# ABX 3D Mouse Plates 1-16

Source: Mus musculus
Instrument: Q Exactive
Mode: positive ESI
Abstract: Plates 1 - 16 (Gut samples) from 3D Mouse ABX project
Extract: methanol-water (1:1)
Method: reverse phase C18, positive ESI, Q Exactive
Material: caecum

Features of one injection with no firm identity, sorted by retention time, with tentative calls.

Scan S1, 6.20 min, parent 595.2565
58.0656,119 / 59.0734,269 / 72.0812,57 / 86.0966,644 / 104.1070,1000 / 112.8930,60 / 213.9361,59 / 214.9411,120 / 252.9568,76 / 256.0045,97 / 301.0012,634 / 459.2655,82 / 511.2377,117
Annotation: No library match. No confident formula. By mass alone: 104.1070 C5H14NO+, 86.0966 C5H12N+, 72.0812 C4H10N+, 58.0656 C3H8N+. Commonly read as 104.1070 (choline), 86.0966 (leucine or isoleucine immonium), though other structures fit.

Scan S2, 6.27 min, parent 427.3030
69.0236,27 / 115.0366,360 (C3H8NaO3+) / 127.0718,32 / 213.0482,33 / 427.3046,1000 (C22H44NaO6+ precursor)
Annotation: Tentative composition C22H44NaO6+.
Possible structures for C22H44O6 [M+Na]+ (probability): 0.07 2-hexadecoxy-6-(hydroxymethyl)oxane-3,4,5-triol, CCCCCCCCCCCCCCCCOC1OC(CO)C(O)C(O)C1O; 0.03 2,3-dihydroxypropyl 3-(2-tetradecoxyethoxy)propanoate, CCCCCCCCCCCCCCOCCOCCC(=O)OCC(O)CO; 0.90 none of these

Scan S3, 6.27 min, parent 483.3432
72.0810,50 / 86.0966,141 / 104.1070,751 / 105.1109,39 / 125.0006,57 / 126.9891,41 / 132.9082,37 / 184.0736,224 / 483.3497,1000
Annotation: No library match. Ranked ion formulas (unconfirmed): C26H47N2O6+ 0.25. By mass alone: 104.1070 C5H14NO+, 86.0966 C5H12N+, 72.0810 C4H10N+. Commonly read as 104.1070 (choline), though other structures fit.

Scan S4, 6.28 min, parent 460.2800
119.0857,228 (C9H11+) / 120.9663,62 / 135.0810,38 / 145.9974,47 (C2H6NNaO3P+) / 146.9821,32 / 176.9926,464 (C3H7NaO5P+) / 195.0030,59 (C3H9NaO6P+) / 399.2280,117 (C19H37NaO5P+ (C2H7NO lost)) / 417.2384,1000 (C19H39NaO6P+ (C2H5N lost)) / 418.2448,61 / 460.2805,155 (C21H44NNaO6P+ precursor)
Annotation: Tentatively the lipid LPE O-16:1 (C21H44NO6P, [M+Na]+).

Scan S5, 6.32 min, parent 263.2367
67.0546,356 (C5H7+) / 69.0702,132 (C5H9+) / 81.0701,631 (C6H9+) / 83.0858,130 (C6H11+) / 93.0700,160 (C7H9+) / 95.0856,656 (C7H11+) / 107.0856,134 (C8H11+) / 109.1013,411 (C8H13+) / 121.1012,287 (C9H13+) / 123.1171,206 (C9H15+) / 133.1011,165 (C10H13+) / 135.1170,233 (C10H15+) / 147.1172,132 (C11H15+) / 149.1325,184 (C11H17+) / 161.1326,141 (C12H17+) / 163.1483,135 (C12H19+) / 245.2265,495 (C18H29+ (H2O lost)) / 263.2371,1000 (C18H31O+ precursor)
Annotation: Composition C18H31O+; not identified further.

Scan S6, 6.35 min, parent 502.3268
86.0966,240 (C5H12N+) / 104.1070,1000 (C5H14NO+) / 146.9821,42 (C2H5NaO4P+) / 443.2537,600 (C21H41NaO6P+ (C3H9N lost)) / 444.2574,63 / 459.2492,53 / 502.3264,105 (C24H50NNaO6P+ precursor)
Annotation: C24H50NNaO6P+; most likely C24H50NO6P as [M+Na]+. No structure assigned.

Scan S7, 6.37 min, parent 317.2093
59.9731,20 / 94.0834,22 / 98.9843,152 / 109.0287,32 (C6H5O2+) / 156.8112,30 / 184.0743,29 / 207.0065,45 / 317.2088,1000 (C18H30NaO3+ precursor)
Annotation: Tentative composition C18H30NaO3+. This scan alone may not settle the call.

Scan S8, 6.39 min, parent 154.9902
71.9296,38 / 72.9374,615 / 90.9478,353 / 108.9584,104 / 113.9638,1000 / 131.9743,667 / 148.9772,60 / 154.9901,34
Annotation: Reads as inorganic or metal-containing ion.
